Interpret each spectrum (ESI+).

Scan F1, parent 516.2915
strong (>30%): 116.0706 [C5H10NO2+] 189.0757 [C8H13O5+] 215.1391 [C10H19N2O3+] 256.1544 [C13H22NO4+] 284.1129 [C13H18NO6+] 286.1285 [C13H20NO6+] 302.1598 [C14H24NO6+]
medium (5-30%): 210.0760 [C10H12NO4+] 212.0917 [C10H14NO4+] 229.1548 [C11H21N2O3+] 242.1388 [C12H20NO4+] 256.1182 [C12H18NO5+] 268.1176 [C13H18NO5+] 274.1650 [C13H24NO5+] 284.1484 [C14H22NO5+] 288.1445 [C13H22NO6+] 303.1630 323.1606 [C16H23N2O5+ (C8H19NO4 lost)] 353.2072 [C18H29N2O5+ (C6H13NO4 lost)] 367.1859 [C18H27N2O6+ (C6H15NO3 lost)] 381.2014 [C19H29N2O6+ (C5H13NO3 lost)] 383.2180 [C19H31N2O6+ (C5H11NO3 lost)]
Call: C24H42N3O9+; most likely C24H41N3O9 as [M+H]+. No structure assigned. (p = 0.75). Observed at 206 s.

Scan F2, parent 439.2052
strong (>30%): 326.1211 [C13H21NNaO7+ (C6H11NO lost)] 439.2051 [precursor]
medium (5-30%): 116.0706 [C5H10NO2+] 229.1548 [C11H21N2O3+]
weak (<5%): 183.1491 [C10H19N2O+] 211.1442 [C11H19N2O2+] 213.1234 [C10H17N2O3+] 231.1705 [C11H23N2O3+] 326.2071 327.1249
Call: Ion formula probably C19H32N2NaO8+. This ion alone may not settle the call. (p = 0.83). Observed at 182 s.

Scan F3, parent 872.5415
strong (>30%): 133.0859 [C6H13O3+]
medium (5-30%): 131.0701 [C6H11O3+] 175.0964 [C8H15O4+] 177.1121 [C8H17O4+]
Call: C38H82NO20+; most likely C38H78O20 as [M+NH4]+. No structure assigned. Likely class: Organooxygen compounds. (p = 0.89). Observed at 210 s.
Ranked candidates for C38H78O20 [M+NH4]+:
  OCCOCCOCCOCCOCCOCCOCCOCCOCCOCCOCCOCCOCCOCCOCCOCCOCCOCCOCCO, p=47%
  something else, p=53%

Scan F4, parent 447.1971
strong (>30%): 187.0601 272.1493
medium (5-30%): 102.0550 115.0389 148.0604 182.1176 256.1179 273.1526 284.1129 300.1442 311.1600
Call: By mass alone: 115.0389 C5H7O3+, 102.0550 C4H8NO2+. No confident formula. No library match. Observed at 190 s.

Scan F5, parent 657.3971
strong (>30%): 360.1918 [C19H26N3O4+]
medium (5-30%): 199.1440 [C10H19N2O2+] 263.1390 [C14H19N2O3+] 340.1367 361.1950
weak (<5%): 197.1284 [C10H17N2O2+]
Call: Likely CC(C)C(N)C(=O)NC(C(=O)NC(C(=O)N1CCCC1C(=O)N1CCCC1C(=O)NC(Cc1ccccc1)C(=O)O)C(C)C)C(C)C or a close isomer (C34H52N6O7, [M+H]+). Likely class: Polypeptides. (p = 0.72). Observed at 211 s.
Ranked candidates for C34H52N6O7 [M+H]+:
  CC(C)C(N)C(=O)NC(C(=O)NC(C(=O)N1CCCC1C(=O)N1CCCC1C(=O)NC(Cc1ccccc1)C(=O)O)C(C)C)C(C)C, p=72%
  something else, p=28%

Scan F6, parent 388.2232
strong (>30%): 120.0808 [C8H10N+] 132.0808 [C9H10N+] 201.1386 [C13H17N2+ (C8H13NO4 lost)] 229.1336 [C14H17N2O+ (C7H13NO3 lost)] 257.1285 [C15H17N2O2+ (C6H13NO2 lost)] 291.1703 [C16H23N2O3+ (C5H7NO lost)]
medium (5-30%): 116.0707 [C5H10NO2+] 150.0583 187.0601 188.0708 [C11H10NO2+] 202.1422 212.0917 [C10H14NO4+ (C11H16N2 lost)] 230.1023 243.1341 [C11H19N2O4+ (C10H11N lost)] 258.1322 275.1375 292.1738 325.1756 343.1292 388.2231 [precursor]
weak (<5%): 230.1371 252.1230 [C13H18NO4+ (C8H12N2 lost)]
Call: C21H30N3O4+; most likely C21H29N3O4 as [M+H]+. No structure assigned. Likely class: Carboxylic acids and derivatives. (p = 0.84). Observed at 201 s.

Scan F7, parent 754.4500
strong (>30%): 296.1968 [C15H26N3O3+] 360.1918 [C19H26N3O4+]
medium (5-30%): 169.1335 [C9H17N2O+] 197.1284 [C10H17N2O2+] 263.1390 [C14H19N2O3+] 361.1952 367.2703 395.2652 437.1895
Call: C39H60N7O8+; most likely C39H59N7O8 as [M+H]+. No structure assigned. Likely class: Polypeptides. (p = 0.88). Observed at 224 s.
Ranked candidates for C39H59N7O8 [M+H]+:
  CC(C)C(N)C(=O)N1CCCC1C(=O)NC(C(=O)NC(C(=O)N1CCCC1C(=O)N1CCCC1C(=O)NC(Cc1ccccc1)C(=O)O)C(C)C)C(C)C (in silico), p=12%
  something else, p=88%

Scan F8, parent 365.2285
strong (>30%): 302.1597 [C14H24NO6+ (C2H9NO lost)]
medium (5-30%): 182.1175 [C10H16NO2+ (C6H17NO5 lost)] 200.1280 [C10H18NO3+ (C6H15NO4 lost)] 228.1230 303.1631
weak (<5%): 189.0755 [C8H13O5+ (C8H20N2O2 lost)]
Call: Ion formula probably C16H33N2O7+. (p = 0.55). Observed at 173 s.

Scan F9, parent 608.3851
strong (>30%): 133.0859 [C6H13O3+ (piece *CCOCCOCCO)]
medium (5-30%): 134.0892 177.1121 [C8H17O4+ (piece *CCOCCOCCOCCO)] 213.1234 296.1966
weak (<5%): 131.0703 [C6H11O3+] 197.1284
Call: [M+NH4]+ of C26H54O14, probably HO-PEG13-OH, OCCOCCOCCOCCOCCOCCOCCOCCOCCOCCOCCOCCOCCO. Likely class: Organooxygen compounds. (p = 0.90). Observed at 176 s.
Ranked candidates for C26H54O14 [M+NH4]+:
  HO-PEG13-OH, OCCOCCOCCOCCOCCOCCOCCOCCOCCOCCOCCOCCOCCO, p=90%
  something else, p=10%

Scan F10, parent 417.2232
strong (>30%): 187.0601 [C8H11O5+] 272.1493 [C13H22NO5+ (C6H11NO3 lost)]
medium (5-30%): 115.0390 [C5H7O3+] 182.1176 [C10H16NO2+] 258.1337 [C12H20NO5+ (C7H13NO3 lost)] 273.1527 300.1443 [C14H22NO6+ (C5H11NO2 lost)]
weak (<5%): 188.0635 286.1290 [C13H20NO6+ (C6H13NO2 lost)]
Call: C19H33N2O8+; most likely C19H32N2O8 as [M+H]+. No structure assigned. (p = 0.90). Observed at 229 s.

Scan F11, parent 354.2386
strong (>30%): 167.1543 [C10H19N2+ (C8H13NO4 lost)] 195.1492 [C11H19N2O+ (C7H13NO3 lost)] 223.1442 [C12H19N2O2+ (C6H13NO2 lost)] 257.1860 [C13H25N2O3+ (C5H7NO lost)]
medium (5-30%): 120.0808 [C8H10N+] 168.1577 196.1527 201.1233 [C9H17N2O3+ (C9H15NO lost)] 210.0761 [C10H12NO4+ (C8H20N2 lost)] 216.1020 218.1023 224.1476 244.0969 336.1437 354.2388 [precursor]
weak (<5%): 200.0916 [C9H14NO4+ (C9H18N2 lost)]
Call: C18H32N3O4+; most likely C18H31N3O4 as [M+H]+. No structure assigned. (p = 0.85). Observed at 182 s.

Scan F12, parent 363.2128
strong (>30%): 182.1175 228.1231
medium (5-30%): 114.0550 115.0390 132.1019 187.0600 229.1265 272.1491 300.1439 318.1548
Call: Mass differences fit C3H9NO2 to 272.1491. By mass alone: 132.1019 C6H14NO2+, 115.0390 C5H7O3+, 114.0550 C5H8NO2+. Tentative formulas, best first: C16H31N2O7+ (score 0.48, explains 80%). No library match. Observed at 225 s.

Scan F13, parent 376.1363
strong (>30%): 120.0808 [C8H10N+] 166.0863 [C9H12NO2+] 262.1050 [C12H17NNaO4+ (C5H6O3 lost)] 376.1367 [precursor]
medium (5-30%): 183.1128 229.0683 [C8H14NaO6+ (C9H9NO lost)] 263.1085
weak (<5%): 167.0897 187.0601 [C8H11O5+ (C9H12NNaO2 lost)] 226.1074 [C11H16NO4+ (C6H7NaO3 lost)]
Call: C17H23NNaO7+; most likely C17H23NO7 as [M+Na]+. No structure assigned. Likely class: Carboxylic acids and derivatives. This scan alone may not settle the call. (p = 0.82). Observed at 189 s.

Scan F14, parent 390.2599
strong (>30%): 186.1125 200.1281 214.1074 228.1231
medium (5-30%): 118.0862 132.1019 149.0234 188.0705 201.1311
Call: By mass alone: 132.1019 C6H14NO2+, 118.0862 C5H12NO2+. Tentative formulas, best first: C18H36N3O6+ (score 0.28, explains 85%). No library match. Observed at 200 s.

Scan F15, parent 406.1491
strong (>30%): 120.0808 [C8H10N+] 128.1070 [C7H14NO+] 132.1021 [C6H14NO2+] 187.0602 [C8H11O5+] 270.0971 [C12H16NO6+ (C8H8O2 lost)] 286.1075 [C16H16NO4+ (C4H8O4 lost)] 287.1965 288.1079 [C12H18NO7+ (C8H6O lost)] 323.1967
medium (5-30%): 166.0863 [C9H12NO2+] 168.0656 [C8H10NO3+] 169.0862 [C9H13O3+] 188.0709 [C11H10NO2+] 210.1125 [C11H16NO3+ (C9H8O5 lost)] 240.1022 [C15H14NO2+ (C5H10O6 lost)] 242.1024 [C11H16NO5+ (C9H8O3 lost)] 242.1174 [C15H16NO2+ (C5H8O6 lost)] 247.1082 268.0965 [C16H14NO3+ (C4H10O5 lost)] 270.1123 [C16H16NO3+ (C4H8O5 lost)] 371.2175 406.1491 [precursor]
Call: Ion formula probably C20H24NO8+. This scan alone may not settle the call. (p = 0.87). Observed at 186 s.

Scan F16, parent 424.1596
strong (>30%): 120.0807 [C8H10N+] 270.0974 [C12H16NO6+ (C8H10O3 lost)] 286.1074 [C16H16NO4+ (C4H10O5 lost)] 288.1078 [C12H18NO7+ (C8H8O2 lost)] 406.1497 [C20H24NO8+ (H2O lost)]
medium (5-30%): 103.0390 [C4H7O3+] 110.0713 139.0389 [C7H7O3+] 150.0549 [C8H8NO2+] 166.0863 [C9H12NO2+] 168.0656 [C8H10NO3+] 186.0760 [C8H12NO4+] 222.1126 [C12H16NO3+] 241.0710 [C11H13O6+ (C9H13NO3 lost)] 242.1177 [C15H16NO2+ (C5H10O7 lost)] 258.1123 [C15H16NO3+ (C5H10O6 lost)] 268.0967 270.1125 [C16H16NO3+ (C4H10O6 lost)] 304.1179 [C16H18NO5+ (C4H8O4 lost)] 314.1022 [C17H16NO5+ (C3H10O4 lost)] 360.1440 [C19H22NO6+ (CH2O2 + H2O lost)] 388.1391 [C20H22NO7+ (2 H2O lost)]
Call: C20H26NO9+; most likely C20H25NO9 as [M+H]+. No structure assigned. Likely class: Carboxylic acids and derivatives. (p = 0.88). Observed at 185 s.

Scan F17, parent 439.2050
strong (>30%): 340.1367 [C14H23NNaO7+ (C5H9NO lost)] 439.2051 [precursor]
medium (5-30%): 326.1212 [C13H21NNaO7+ (C6H11NO lost)] 367.1839 [C16H28N2NaO6+ (C3H4O2 lost)]
weak (<5%): 120.0808 [C8H10N+] 227.0524 [C8H12NaO6+] 253.1524 [C11H22N2NaO3+ (C8H10O5 lost)] 268.1151 [C11H19NNaO5+ (C8H13NO3 lost)] 286.1070 [C16H16NO4+ (C3H16NNaO4 lost)] 294.1315 [C13H21NNaO5+ (C6H11NO3 lost)] 321.1793 [C15H26N2NaO4+ (C4H6O4 lost)] 322.1266 [C14H21NNaO6+ (C5H11NO2 lost)] 341.1402 368.1876
Call: C19H32N2NaO8+; most likely C19H32N2O8 as [M+Na]+. No structure assigned. This ion alone may not settle the call. (p = 0.83). Observed at 231 s.

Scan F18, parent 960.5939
strong (>30%): 133.0859 [C6H13O3+]
medium (5-30%): 131.0701 [C6H11O3+] 175.0963 [C8H15O4+] 177.1123 [C8H17O4+]
weak (<5%): 113.0595 [C6H9O2+] 117.0909 [C6H13O2+]
Call: C42H90NO22+; most likely C42H86O22 as [M+NH4]+. No structure assigned. Likely class: Organooxygen compounds. (p = 0.89). Observed at 218 s.
Ranked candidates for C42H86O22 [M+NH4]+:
  OCCOCCOCCOCCOCCOCCOCCOCCOCCOCCOCCOCCOCCOCCOCCOCCOCCOCCOCCOCCOCCO, p=46%
  something else, p=54%

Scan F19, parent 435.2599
strong (>30%): 167.1543 [C10H19N2+] 189.0757 [C8H13O5+] 195.1492 [C11H19N2O+] 223.1442 [C12H19N2O2+] 225.1235 [C11H17N2O3+] 256.1544 [C13H22NO4+ (C9H13N3O lost)]
medium (5-30%): 120.0808 [C8H10N+] 128.0706 [C6H10NO2+] 166.0863 [C9H12NO2+] 182.1176 [C10H16NO2+] 224.1474 226.1273 272.1496 [C13H22NO5+ (C9H13N3 lost)] 274.1653 [C13H24NO5+ (C9H11N3 lost)] 286.1281 [C11H18N4O5+•] 302.1598 [C12H22N4O5+•] 325.1759 [C16H25N2O5+ (C6H10N2 lost)] 326.1792 327.1933 399.2126 400.2160
weak (<5%): 322.1741
Call: C22H35N4O5+; most likely C22H34N4O5 as [M+H]+. No structure assigned. This scan alone may not settle the call. (p = 0.73). Observed at 183 s.

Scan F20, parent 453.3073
strong (>30%): 195.1491 [C11H19N2O+] 223.1441 [C12H19N2O2+]
medium (5-30%): 167.1543 [C10H19N2+] 224.1476 336.2282 [C18H30N3O3+ (C5H11NO2 lost)]
Call: C23H41N4O5+; most likely C23H40N4O5 as [M+H]+. No structure assigned. (p = 0.73). Observed at 197 s.

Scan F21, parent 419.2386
strong (>30%): 170.0813 [C8H12NO3+] 189.0758 [C8H13O5+] 256.1544 [C13H22NO4+ (C6H13NO4 lost)]
medium (5-30%): 115.0390 [C5H7O3+] 168.1020 [C9H14NO2+] 182.1176 [C10H16NO2+] 187.0602 [C8H11O5+] 190.0791 210.1125 [C11H16NO3+] 242.1387 [C12H20NO4+ (C7H15NO4 lost)] 272.1494 [C13H22NO5+ (C6H13NO3 lost)] 274.1652 [C13H24NO5+ (C6H11NO3 lost)] 281.1862 [C15H25N2O3+ (C4H10O5 lost)] 288.1079 [C12H18NO7+ (C7H17NO lost)] 302.1604 [C14H24NO6+ (C5H11NO2 lost)] 327.1925 [C16H27N2O5+ (C3H8O3 lost)]
weak (<5%): 114.0550 [C5H8NO2+] 116.0707 [C5H10NO2+] 288.1448 [C13H22NO6+ (C6H13NO2 lost)] 326.1790
Call: Ion formula probably C19H35N2O8+. (p = 0.65). Observed at 188 s.

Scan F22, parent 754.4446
strong (>30%): 103.0390 [C4H7O3+] 133.0859 [C6H13O3+]
medium (5-30%): 117.0909 [C6H13O2+] 131.0703 [C6H11O3+] 147.0651 [C6H11O4+] 175.0966 [C8H15O4+] 177.1122 [C8H17O4+] 207.1225 [C9H19O5+] 235.1176 [C10H19O6+] 367.1848 411.1742 475.2887
weak (<5%): 134.0892 163.0964 [C7H15O4+] 191.0912 [C8H15O5+]
Call: C32H68NO18+; most likely C32H64O18 as [M+NH4]+. No structure assigned. (p = 0.85). Observed at 199 s.

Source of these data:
Sample origin: Streptomyces sp. BK438
Instrument: Q Exactive
Preparation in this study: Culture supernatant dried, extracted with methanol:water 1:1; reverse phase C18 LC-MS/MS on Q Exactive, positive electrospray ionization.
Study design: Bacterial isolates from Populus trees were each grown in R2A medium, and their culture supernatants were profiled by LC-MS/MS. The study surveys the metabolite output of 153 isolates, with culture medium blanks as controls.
Extract: methanol-water (1:1)
Method: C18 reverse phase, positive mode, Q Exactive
Material: culture supernatant
Strain: Streptomyces sp. BK438
Medium: R2A
Dataset: Populus trees 153 microbial isolates
